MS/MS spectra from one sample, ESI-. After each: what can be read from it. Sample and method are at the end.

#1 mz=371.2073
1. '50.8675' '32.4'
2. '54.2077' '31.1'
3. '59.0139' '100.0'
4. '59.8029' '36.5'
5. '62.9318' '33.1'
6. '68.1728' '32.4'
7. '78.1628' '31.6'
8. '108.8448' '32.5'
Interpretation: Best ion formula, uncertain: C19H31O7-. Some main peaks are unassigned, so the spectrum may be mixed. The spectrum may be mixed. Elutes at 170 s. Energy setting: 30.

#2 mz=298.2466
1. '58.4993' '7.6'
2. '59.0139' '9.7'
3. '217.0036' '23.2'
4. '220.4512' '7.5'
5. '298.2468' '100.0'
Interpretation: Composition C18H33O3-; not identified further. What was isolated is the M+1 isotope of that ion. Elutes at 170 s. Energy setting: 30.

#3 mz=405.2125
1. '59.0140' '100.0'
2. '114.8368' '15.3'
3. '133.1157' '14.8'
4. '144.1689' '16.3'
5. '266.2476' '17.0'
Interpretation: Best ion formula, uncertain: C19H33O9-. The spectrum may be mixed. Elutes at 170 s. Energy setting: 30.
Peaks:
  m/z 59.0140 C2H3O2-

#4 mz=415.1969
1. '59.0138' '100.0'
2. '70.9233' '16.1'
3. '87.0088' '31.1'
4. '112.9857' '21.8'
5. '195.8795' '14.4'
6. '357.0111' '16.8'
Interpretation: Composition C20H31O9-; not identified further. A better scan would help confirm this. The spectrum may be mixed. Elutes at 170 s. Energy setting: 30.
Peaks:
  m/z 87.0088 C3H3O3-
  m/z 59.0138 C2H3O2-

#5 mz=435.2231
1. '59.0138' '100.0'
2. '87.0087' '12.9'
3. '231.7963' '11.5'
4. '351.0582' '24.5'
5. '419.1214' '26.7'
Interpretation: Best ion formula, uncertain: C20H35O10-. The spectrum may be mixed. Elutes at 170 s. Energy setting: 30.
Peaks:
  m/z 87.0087 C3H3O3-
  m/z 59.0138 C2H3O2-

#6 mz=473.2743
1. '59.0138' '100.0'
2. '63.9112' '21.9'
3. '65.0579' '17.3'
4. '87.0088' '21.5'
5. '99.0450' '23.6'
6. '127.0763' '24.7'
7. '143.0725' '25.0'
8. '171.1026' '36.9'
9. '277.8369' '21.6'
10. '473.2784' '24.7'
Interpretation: Best ion formula, uncertain: C24H41O9-. Another ion of the same compound would help confirm this. The spectrum may be mixed. Elutes at 170 s. Energy setting: 30.
Peaks:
  m/z 473.2784 precursor
  m/z 171.1026 C9H15O3-
  m/z 127.0763 C7H11O2-
  m/z 99.0450 C5H7O2-
  m/z 87.0088 C3H3O3-
  m/z 59.0138 C2H3O2-

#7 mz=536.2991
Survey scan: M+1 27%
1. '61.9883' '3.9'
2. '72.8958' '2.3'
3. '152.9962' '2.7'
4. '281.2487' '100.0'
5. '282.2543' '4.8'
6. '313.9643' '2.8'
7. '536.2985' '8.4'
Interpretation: Best ion formula, uncertain: C25H47NO9P-. Elutes at 170 s. Energy setting: 30.
Possible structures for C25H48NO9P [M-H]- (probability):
  12% CCCCCCCCC=CCCCCCCCC(=O)OCC(O)COP(=O)(O)OCC(N)C(=O)OC
  5% CCCCCCCCC=CCCCCCCCC(=O)OC(COC)COP(=O)(O)OCC(N)C(=O)O
  83% none of these
Peaks:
  m/z 536.2985 precursor
  m/z 281.2487 C18H33O2-

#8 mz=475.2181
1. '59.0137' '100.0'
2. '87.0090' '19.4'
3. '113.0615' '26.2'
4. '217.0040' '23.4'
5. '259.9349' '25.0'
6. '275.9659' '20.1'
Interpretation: Best ion formula, uncertain: C22H35O11-. A better scan would help confirm this. The spectrum may be mixed. Elutes at 170 s. Energy setting: 30.
Peaks:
  m/z 113.0615 C6H9O2-
  m/z 87.0090 C3H3O3-
  m/z 59.0137 C2H3O2-

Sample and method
Mass spectrometer: Thermo Orbitrap ID-X Tribrid
Method: negative mode lipidomics, C18
Run type: pooled QC
Sample: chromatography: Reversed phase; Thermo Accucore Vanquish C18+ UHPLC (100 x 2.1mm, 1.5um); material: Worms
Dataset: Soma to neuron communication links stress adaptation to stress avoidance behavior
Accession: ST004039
